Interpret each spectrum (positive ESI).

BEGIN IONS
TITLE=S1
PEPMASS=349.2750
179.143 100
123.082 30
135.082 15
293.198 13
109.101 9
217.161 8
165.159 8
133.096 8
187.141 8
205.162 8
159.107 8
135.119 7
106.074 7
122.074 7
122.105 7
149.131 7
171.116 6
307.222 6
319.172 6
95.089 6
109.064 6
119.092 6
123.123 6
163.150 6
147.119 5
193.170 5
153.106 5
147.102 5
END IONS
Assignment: Ion formula probably C22H37O3+. RT 7.9 min.
Fragment ions: 109.064: C7H9O+ | 109.101: C8H13+ | 147.102: C7H15O3+ | 163.150: C12H19+ | 171.116: C13H15+ | 179.143: C12H19O+

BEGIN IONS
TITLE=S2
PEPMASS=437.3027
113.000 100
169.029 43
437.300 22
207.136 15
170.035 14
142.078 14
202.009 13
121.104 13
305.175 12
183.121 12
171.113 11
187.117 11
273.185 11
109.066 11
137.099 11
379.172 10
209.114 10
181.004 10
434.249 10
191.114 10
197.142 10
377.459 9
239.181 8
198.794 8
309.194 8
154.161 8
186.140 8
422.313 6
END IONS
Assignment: Fragments with one fitting formula: 109.066 C7H9O+. RT 8.0 min.

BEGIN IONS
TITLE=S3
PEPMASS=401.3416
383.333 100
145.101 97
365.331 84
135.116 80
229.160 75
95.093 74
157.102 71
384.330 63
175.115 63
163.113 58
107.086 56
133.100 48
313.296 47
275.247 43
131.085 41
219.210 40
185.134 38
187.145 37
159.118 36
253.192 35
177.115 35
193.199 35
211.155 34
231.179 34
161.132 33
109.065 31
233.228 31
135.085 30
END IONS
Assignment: Losses from the precursor: H2O to 383.333. Fragments with one fitting formula: 157.102 C12H13+, 145.101 C11H13+, 107.086 C8H11+. RT 8.2 min.

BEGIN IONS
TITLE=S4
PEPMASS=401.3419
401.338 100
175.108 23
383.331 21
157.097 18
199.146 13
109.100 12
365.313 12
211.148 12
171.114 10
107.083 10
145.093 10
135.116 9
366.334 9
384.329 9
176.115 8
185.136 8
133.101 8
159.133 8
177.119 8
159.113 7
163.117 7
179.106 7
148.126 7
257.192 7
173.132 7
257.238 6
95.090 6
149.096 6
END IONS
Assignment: Composition C27H45O2+; not identified further. RT 8.2 min.

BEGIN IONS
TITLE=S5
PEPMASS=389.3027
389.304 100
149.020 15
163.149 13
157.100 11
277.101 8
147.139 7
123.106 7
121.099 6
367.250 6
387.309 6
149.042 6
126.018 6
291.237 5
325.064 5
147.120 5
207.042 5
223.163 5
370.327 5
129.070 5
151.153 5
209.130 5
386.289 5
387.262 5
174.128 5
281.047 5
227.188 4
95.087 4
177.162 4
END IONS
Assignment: Fragments with one fitting formula: 163.149 C12H19+, 147.139 C8H19O2+, 129.070 C10H9+, 95.087 C7H11+. RT 8.3 min.

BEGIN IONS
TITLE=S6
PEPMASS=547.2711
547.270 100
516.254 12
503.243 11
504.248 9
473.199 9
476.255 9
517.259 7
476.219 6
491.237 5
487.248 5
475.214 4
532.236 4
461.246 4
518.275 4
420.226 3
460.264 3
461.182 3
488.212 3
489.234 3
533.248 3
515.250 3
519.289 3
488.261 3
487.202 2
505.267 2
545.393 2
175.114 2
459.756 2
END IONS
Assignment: Losses from the precursor: CH2O to 517.259, C2H4O2 to 487.248. RT 8.4 min.

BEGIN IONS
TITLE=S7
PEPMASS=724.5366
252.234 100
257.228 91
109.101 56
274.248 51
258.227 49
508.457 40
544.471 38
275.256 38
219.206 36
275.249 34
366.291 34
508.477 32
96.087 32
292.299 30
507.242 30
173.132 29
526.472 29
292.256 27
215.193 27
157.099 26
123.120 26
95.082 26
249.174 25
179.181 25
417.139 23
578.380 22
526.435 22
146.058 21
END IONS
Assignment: Ion formula probably C41H74NO9+. This scan alone may not settle the call. RT 8.4 min.
Fragment ions: 109.101: C8H13+ | 173.132: C13H17+ | 179.181: C13H23+ | 252.234: C16H30NO+ | 257.228: C19H29+ | 275.256: C16H35O3+ | 292.299: C20H38N+ | 544.471: C35H62NO3+
Ranked candidates for C41H73NO9 [M+H]+: 28% CCCCCCCCCCCCCCC(O)C(O)C(COC1OC(CO)C(O)C(O)C1O)NC(=O)CCCCCCCCCCc1ccccc1 | 6% CCCCCCCCCCCCCCCCCCCCCCCC(=O)NC(COC1OC(CO)C(O)C(O)C1O)C(O)C(O)Cc1ccccc1 | 3% CCCCCCCCCCCCCCCCCCCCCC(=O)NC(COC1OC(CO)C(O)C(O)C1O)C(O)C(O)CCCc1ccccc1 | 63% none of these

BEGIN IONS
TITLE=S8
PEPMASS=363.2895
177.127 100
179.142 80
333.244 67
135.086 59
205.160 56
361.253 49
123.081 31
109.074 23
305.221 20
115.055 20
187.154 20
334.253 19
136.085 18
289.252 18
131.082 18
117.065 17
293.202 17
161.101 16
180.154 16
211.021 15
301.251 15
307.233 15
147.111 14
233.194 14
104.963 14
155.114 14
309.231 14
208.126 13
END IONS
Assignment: Candidate ion formulas, none certain: C23H39O3+ (48% of fragment height). Assuming C23H39O3+: fragment formulas: 333.244 C21H33O3+, 301.251 C21H33O+, 289.252 C20H33O+, 205.160 C14H21O+, 179.142 C12H19O+, 177.127 C12H17O+, 123.081 C8H11O+, 115.055 C9H7+. RT 8.6 min.

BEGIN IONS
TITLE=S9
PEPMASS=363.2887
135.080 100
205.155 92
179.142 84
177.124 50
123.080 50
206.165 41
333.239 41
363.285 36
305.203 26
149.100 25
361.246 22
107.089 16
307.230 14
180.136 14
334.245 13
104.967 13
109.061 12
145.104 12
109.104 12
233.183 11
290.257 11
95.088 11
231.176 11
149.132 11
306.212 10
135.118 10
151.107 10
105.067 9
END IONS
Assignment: Ion formula probably C23H39O3+. Some main peaks are unassigned, so the spectrum may be mixed. RT 8.6 min.

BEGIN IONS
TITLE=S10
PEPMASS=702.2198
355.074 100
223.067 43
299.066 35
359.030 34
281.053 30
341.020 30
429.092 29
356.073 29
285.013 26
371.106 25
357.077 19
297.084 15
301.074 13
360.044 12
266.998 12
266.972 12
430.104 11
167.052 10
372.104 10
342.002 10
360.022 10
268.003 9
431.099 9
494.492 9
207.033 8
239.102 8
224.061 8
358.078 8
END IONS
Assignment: Reads as siloxane background ion. This scan alone may not settle the call. RT 8.7 min.

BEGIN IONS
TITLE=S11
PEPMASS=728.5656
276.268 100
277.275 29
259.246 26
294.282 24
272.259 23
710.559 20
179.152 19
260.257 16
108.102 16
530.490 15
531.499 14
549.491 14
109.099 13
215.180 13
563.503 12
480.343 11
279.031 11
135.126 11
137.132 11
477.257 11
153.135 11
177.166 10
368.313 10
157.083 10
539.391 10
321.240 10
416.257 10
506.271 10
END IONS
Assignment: Likely formula C41H77NO9 ([M+H]+, ion C41H78NO9+). Likely class: Sphingolipids. RT 8.8 min.
Fragment ions: 137.132: C10H17+ | 215.180: C16H23+ | 260.257: C15H34NO2+ | 272.259: C16H34NO2+ | 276.268: C19H34N+ | 321.240: C20H33O3+ | 368.313: C22H42NO3+ | 531.499: C32H67O5+ | 539.391: C31H55O7+ | 563.503: C36H67O4+ | 710.559: C41H76NO8+ (H2O lost)

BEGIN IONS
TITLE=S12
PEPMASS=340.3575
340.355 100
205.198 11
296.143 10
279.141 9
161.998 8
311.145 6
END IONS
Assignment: Ion formula probably C22H46NO+. This scan alone may not settle the call. RT 8.9 min.

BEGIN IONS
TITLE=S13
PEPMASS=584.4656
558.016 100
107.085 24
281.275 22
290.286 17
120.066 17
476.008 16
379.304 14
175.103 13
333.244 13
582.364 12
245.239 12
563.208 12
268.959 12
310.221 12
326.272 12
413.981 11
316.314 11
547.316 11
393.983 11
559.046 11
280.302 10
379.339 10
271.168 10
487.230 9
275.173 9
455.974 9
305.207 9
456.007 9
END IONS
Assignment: Ion formula probably C35H63NNaO4+. Another ion of the same compound would help confirm this. Some main peaks are unassigned, so the spectrum may be mixed. RT 9.0 min.

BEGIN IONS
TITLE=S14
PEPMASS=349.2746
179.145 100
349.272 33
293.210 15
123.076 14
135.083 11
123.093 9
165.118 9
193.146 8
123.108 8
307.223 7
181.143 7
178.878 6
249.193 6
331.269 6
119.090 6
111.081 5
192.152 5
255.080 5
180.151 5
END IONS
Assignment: Ion formula probably C22H37O3+. This scan alone may not settle the call. RT 9.1 min.
Fragment ions: 111.081: C7H11O+ | 179.145: C12H19O+ | 293.210: C18H29O3+ (C4H8 lost) | 349.272: C22H37O3+ (precursor)
Ranked candidates: 6% CCCC=Cc1oc(CCCCCCCCCCC(=O)O)c(C)c1C as [M+H]+ | 5% 12,15-Epoxy-13,14-dimethyleicosa-10,12,14-trienoic acid, CCCCCc1oc(C=CCCCCCCCCC(=O)O)c(C)c1C as [M+H]+ | 3% Amphidinin A, C=C(C)CC=CC1OC(C)(CC(=C)C(C)CC(O)CC(O)CO)CC1C as [M+H-H2O]+ | 86% none of these

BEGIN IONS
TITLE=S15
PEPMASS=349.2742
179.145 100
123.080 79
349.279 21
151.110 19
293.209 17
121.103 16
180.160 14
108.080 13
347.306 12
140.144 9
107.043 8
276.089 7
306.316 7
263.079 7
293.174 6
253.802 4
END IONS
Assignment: Composition C22H37O3+; not identified further. This scan alone may not settle the call. Some main peaks are unassigned, so the spectrum may be mixed. RT 9.1 min.

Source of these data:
Sample origin: Oculina patagonica
Mass spectrometer: maXis
Treatment: uninfected control
Material: coral tissue
Method: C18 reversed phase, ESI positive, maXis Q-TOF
Setting: 28 °C
Title: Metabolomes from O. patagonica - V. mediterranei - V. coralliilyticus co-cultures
